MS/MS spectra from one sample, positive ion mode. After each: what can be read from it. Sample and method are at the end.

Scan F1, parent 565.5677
trace (below 10%): 389.257; 328.339; 267.180; 247.830; 81.031
minor (10-30%): 327.337 [C20H43N2O+]; 311.316; 309.326 [C20H41N2+]; 299.307; 283.282; 281.296 [C18H37N2+]
major (30-70%): 310.311 [C20H40NO+]; 282.279 [C18H36NO+]
dominant (above 70% of base peak): 565.568 [precursor]
Which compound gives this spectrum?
Tentative composition C36H73N2O2+. Confidence 0.61. Retention time: 536 s.
Candidates for C36H72N2O2 [M+H]+, with the chance of each: N-[2-(hexadecanoylamino)ethyl]octadecanamide, CCCCCCCCCCCCCCCCCC(=O)NCCNC(=O)CCCCCCCCCCCCCCC (0.21); N-[4-(hexadecanoylamino)butyl]hexadecanamide, CCCCCCCCCCCCCCCC(=O)NCCCCNC(=O)CCCCCCCCCCCCCCC (0.11); not listed (0.68)

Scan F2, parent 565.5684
trace (below 10%): 328.339; 327.337 [C20H43N2O+]; 299.304 [C18H39N2O+]; 215.145; 186.124; 117.090; 81.031
minor (10-30%): 311.314; 309.327 [C20H41N2+]; 283.283; 281.294 [C18H37N2+]
major (30-70%): 310.312; 282.279 [C18H36NO+]
dominant (above 70% of base peak): 565.568 [precursor]
Which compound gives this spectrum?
[M+H]+ of C36H72N2O2; probably N-[2-(hexadecanoylamino)ethyl]octadecanamide, CCCCCCCCCCCCCCCCCC(=O)NCCNC(=O)CCCCCCCCCCCCCCC or a near isomer. This scan alone may not settle the call. Confidence 0.71. Retention time: 537 s.
Candidates for C36H72N2O2 [M+H]+, with the chance of each: N-[2-(hexadecanoylamino)ethyl]octadecanamide, CCCCCCCCCCCCCCCCCC(=O)NCCNC(=O)CCCCCCCCCCCCCCC (0.71); not listed (0.29)

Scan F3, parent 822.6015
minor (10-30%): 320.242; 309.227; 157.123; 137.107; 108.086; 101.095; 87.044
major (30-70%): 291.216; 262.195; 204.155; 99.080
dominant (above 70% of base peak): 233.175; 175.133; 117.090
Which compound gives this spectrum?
Small ions: 137.107 C8H13N2+, 87.044 C4H7O2+. Retention time: 537 s.

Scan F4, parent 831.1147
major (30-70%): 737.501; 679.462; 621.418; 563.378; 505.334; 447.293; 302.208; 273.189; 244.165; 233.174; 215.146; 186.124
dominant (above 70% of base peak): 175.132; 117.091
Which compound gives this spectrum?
No confident match or formula. Retention time: 537 s.

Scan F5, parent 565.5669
trace (below 10%): 273.186; 215.146; 186.124; 117.091 [C6H13O2+]; 81.030
minor (10-30%): 327.337 [C20H43N2O+]; 311.315; 309.327 [C20H41N2+]; 299.305 [C18H39N2O+]; 283.283; 281.294 [C18H37N2+]
major (30-70%): 310.311 [C20H40NO+]; 282.279 [C18H36NO+]
dominant (above 70% of base peak): 565.567 [precursor]
Identity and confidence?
[M+H]+ of C36H72N2O2; probably N-[2-(hexadecanoylamino)ethyl]octadecanamide, CCCCCCCCCCCCCCCCCC(=O)NCCNC(=O)CCCCCCCCCCCCCCC or a near isomer. Confidence 0.71. Retention time: 538 s.
Candidates for C36H72N2O2 [M+H]+, with the chance of each: N-[2-(hexadecanoylamino)ethyl]octadecanamide, CCCCCCCCCCCCCCCCCC(=O)NCCNC(=O)CCCCCCCCCCCCCCC (0.71); not listed (0.29)

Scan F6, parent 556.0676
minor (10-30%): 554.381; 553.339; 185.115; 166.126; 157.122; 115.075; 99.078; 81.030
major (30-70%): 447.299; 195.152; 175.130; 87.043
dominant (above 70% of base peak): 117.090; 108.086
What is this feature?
Small ions: 157.122 C9H17O2+, 115.075 C6H11O2+, 87.043 C4H7O2+. Retention time: 538 s.

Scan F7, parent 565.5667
trace (below 10%): 312.316; 300.308; 267.176; 186.123; 81.030
minor (10-30%): 327.336 [C20H43N2O+]; 311.314; 309.326 [C20H41N2+]; 299.307 [C18H39N2O+]; 283.283; 281.296
major (30-70%): 310.311 [C20H40NO+]; 282.279 [C18H36NO+]
dominant (above 70% of base peak): 565.567 [precursor]
What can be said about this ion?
[M+H]+ of C36H72N2O2; probably N-[2-(hexadecanoylamino)ethyl]octadecanamide, CCCCCCCCCCCCCCCCCC(=O)NCCNC(=O)CCCCCCCCCCCCCCC or a near isomer. Confidence 0.72. Retention time: 539 s.
Candidates for C36H72N2O2 [M+H]+, with the chance of each: N-[2-(hexadecanoylamino)ethyl]octadecanamide, CCCCCCCCCCCCCCCCCC(=O)NCCNC(=O)CCCCCCCCCCCCCCC (0.72); not listed (0.28)

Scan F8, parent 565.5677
trace (below 10%): 328.341; 300.308; 215.143; 186.123; 117.091 [C6H13O2+]
minor (10-30%): 327.337 [C20H43N2O+]; 311.315; 309.327 [C20H41N2+]; 299.305 [C18H39N2O+]; 283.283; 281.296 [C18H37N2+]
dominant (above 70% of base peak): 565.567 [precursor]; 310.311 [C20H40NO+]; 282.280 [C18H36NO+]
Annotation?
[M+H]+ of C36H72N2O2; probably N-[2-(hexadecanoylamino)ethyl]octadecanamide, CCCCCCCCCCCCCCCCCC(=O)NCCNC(=O)CCCCCCCCCCCCCCC or a near isomer. Confidence 0.72. Retention time: 539 s.
Candidates for C36H72N2O2 [M+H]+, with the chance of each: N-[2-(hexadecanoylamino)ethyl]octadecanamide, CCCCCCCCCCCCCCCCCC(=O)NCCNC(=O)CCCCCCCCCCCCCCC (0.72); not listed (0.28)

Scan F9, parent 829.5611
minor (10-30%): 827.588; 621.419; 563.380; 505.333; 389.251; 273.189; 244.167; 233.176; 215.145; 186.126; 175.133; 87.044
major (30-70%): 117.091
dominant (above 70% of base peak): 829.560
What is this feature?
Small ions: 117.091 C6H13O2+, 87.044 C4H7O2+. Retention time: 540 s.

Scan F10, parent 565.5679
trace (below 10%): 563.441; 328.340; 300.308; 281.297; 273.189; 117.091
minor (10-30%): 327.336 [C20H43N2O+]; 311.314; 309.327 [C20H41N2+]; 299.306 [C18H39N2O+]; 283.283
major (30-70%): 310.311 [C20H40NO+]; 282.280 [C18H36NO+]
dominant (above 70% of base peak): 565.568 [precursor]
Identity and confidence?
[M+H]+ of C36H72N2O2; probably N-[2-(hexadecanoylamino)ethyl]octadecanamide, CCCCCCCCCCCCCCCCCC(=O)NCCNC(=O)CCCCCCCCCCCCCCC or a near isomer. Likely class: Fatty Acyls. Confidence 0.73. Retention time: 540 s.
Candidates for C36H72N2O2 [M+H]+, with the chance of each: N-[2-(hexadecanoylamino)ethyl]octadecanamide, CCCCCCCCCCCCCCCCCC(=O)NCCNC(=O)CCCCCCCCCCCCCCC (0.73); not listed (0.27)

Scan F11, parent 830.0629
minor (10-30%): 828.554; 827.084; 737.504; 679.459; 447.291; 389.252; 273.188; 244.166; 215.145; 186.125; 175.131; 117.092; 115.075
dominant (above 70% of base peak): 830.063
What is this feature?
Small ions: 117.092 C6H13O2+. Retention time: 540 s.

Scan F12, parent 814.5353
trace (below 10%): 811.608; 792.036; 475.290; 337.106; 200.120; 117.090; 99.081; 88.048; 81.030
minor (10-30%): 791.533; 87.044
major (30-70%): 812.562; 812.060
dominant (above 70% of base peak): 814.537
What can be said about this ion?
Small ions: 99.081 C6H11O+, 87.044 C4H7O2+. Retention time: 541 s.

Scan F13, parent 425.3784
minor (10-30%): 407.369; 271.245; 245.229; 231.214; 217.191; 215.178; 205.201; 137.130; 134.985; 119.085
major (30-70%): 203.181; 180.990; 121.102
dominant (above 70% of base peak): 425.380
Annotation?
Composition C30H49O+; not identified further. Retention time: 541 s.

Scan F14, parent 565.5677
trace (below 10%): 447.294; 328.338; 300.310; 284.287; 273.184
minor (10-30%): 327.337 [C20H43N2O+]; 311.314; 309.326 [C20H41N2+]; 299.306 [C18H39N2O+]; 283.281; 281.295 [C18H37N2+]
major (30-70%): 310.311 [C20H40NO+]; 282.279 [C18H36NO+]
dominant (above 70% of base peak): 565.567 [precursor]
What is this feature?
[M+H]+ of C36H72N2O2; probably N-[2-(hexadecanoylamino)ethyl]octadecanamide, CCCCCCCCCCCCCCCCCC(=O)NCCNC(=O)CCCCCCCCCCCCCCC or a near isomer. Likely class: Fatty Acyls. Confidence 0.73. Retention time: 541 s.
Candidates for C36H72N2O2 [M+H]+, with the chance of each: N-[2-(hexadecanoylamino)ethyl]octadecanamide, CCCCCCCCCCCCCCCCCC(=O)NCCNC(=O)CCCCCCCCCCCCCCC (0.73); not listed (0.27)

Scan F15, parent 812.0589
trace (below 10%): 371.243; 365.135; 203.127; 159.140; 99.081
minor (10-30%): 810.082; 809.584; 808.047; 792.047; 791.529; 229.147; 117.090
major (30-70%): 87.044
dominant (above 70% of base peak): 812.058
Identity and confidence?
Small ions: 99.081 C6H11O+, 87.044 C4H7O2+. Retention time: 541 s.

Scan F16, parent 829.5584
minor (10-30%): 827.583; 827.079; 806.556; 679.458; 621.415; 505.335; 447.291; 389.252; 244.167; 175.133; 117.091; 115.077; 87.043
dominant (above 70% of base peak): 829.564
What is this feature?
Small ions: 87.043 C4H7O2+. Retention time: 542 s.

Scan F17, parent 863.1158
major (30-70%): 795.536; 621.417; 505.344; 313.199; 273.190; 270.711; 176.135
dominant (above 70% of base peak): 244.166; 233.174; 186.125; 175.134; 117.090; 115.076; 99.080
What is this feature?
Small ions: 99.080 C6H11O+. Retention time: 543 s.

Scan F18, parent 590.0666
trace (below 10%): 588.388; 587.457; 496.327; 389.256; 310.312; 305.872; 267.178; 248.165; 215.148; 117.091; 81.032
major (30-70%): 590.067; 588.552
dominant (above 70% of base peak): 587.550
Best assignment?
Reads as inorganic or metal-containing ion. This scan alone may not settle the call. Confidence 0.78. Retention time: 544 s.

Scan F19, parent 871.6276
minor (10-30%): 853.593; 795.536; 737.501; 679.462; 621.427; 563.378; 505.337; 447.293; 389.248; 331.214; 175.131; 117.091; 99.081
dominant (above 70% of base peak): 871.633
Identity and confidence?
Small ions: 99.081 C6H11O+. Retention time: 545 s.

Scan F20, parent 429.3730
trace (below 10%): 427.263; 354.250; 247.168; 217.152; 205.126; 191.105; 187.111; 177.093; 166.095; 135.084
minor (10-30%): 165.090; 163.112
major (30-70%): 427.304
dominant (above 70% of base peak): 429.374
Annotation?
Tentative composition C29H49O2+. Retention time: 545 s.

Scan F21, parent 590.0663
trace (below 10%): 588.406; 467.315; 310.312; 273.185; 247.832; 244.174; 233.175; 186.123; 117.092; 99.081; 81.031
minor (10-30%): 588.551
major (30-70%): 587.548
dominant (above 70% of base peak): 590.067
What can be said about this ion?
Reads as inorganic or metal-containing ion. Confidence 0.80. Retention time: 547 s.

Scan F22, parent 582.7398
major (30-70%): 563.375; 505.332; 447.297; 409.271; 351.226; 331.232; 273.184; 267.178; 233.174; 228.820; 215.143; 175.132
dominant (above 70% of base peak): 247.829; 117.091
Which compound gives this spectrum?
Not annotated. Retention time: 547 s.

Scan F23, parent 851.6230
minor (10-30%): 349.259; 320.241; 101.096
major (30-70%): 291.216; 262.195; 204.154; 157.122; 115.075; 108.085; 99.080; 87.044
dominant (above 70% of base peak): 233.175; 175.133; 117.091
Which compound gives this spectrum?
Small ions: 157.122 C9H17O2+, 115.075 C6H11O2+, 101.096 C6H13O+, 87.044 C4H7O2+. Retention time: 547 s.

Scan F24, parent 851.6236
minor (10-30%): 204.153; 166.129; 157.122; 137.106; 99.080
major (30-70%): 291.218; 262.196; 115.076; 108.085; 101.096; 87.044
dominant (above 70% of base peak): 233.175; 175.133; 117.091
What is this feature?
Small ions: 115.076 C6H11O2+, 87.044 C4H7O2+. Retention time: 548 s.

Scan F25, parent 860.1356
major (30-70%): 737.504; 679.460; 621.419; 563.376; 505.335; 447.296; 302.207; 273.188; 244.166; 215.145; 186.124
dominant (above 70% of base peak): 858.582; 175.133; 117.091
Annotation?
Small ions: 117.091 C6H13O2+. Retention time: 549 s.

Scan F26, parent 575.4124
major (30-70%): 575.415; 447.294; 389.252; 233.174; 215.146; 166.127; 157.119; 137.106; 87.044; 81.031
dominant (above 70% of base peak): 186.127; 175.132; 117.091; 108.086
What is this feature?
Small ions: 137.106 C8H13N2+, 117.091 C6H13O2+, 87.044 C4H7O2+. Retention time: 549 s.

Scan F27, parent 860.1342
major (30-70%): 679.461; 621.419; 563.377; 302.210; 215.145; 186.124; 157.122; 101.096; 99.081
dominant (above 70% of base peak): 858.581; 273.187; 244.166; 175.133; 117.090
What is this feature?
Small ions: 99.081 C6H11O+. Retention time: 549 s.

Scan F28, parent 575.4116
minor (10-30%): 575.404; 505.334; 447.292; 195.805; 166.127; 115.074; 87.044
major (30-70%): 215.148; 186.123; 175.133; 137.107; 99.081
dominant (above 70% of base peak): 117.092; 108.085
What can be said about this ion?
Small ions: 137.107 C8H13N2+, 99.081 C6H11O+, 87.044 C4H7O2+. Retention time: 549 s.

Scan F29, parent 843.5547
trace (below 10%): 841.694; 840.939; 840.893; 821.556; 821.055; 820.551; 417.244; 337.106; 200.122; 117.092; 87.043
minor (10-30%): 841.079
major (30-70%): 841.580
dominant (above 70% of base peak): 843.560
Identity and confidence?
Small ions: 87.043 C4H7O2+. Retention time: 549 s.

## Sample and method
Organism: Homo sapiens
MS platform: maXis
Material: feces
Dataset: Danone fermentation study
Repository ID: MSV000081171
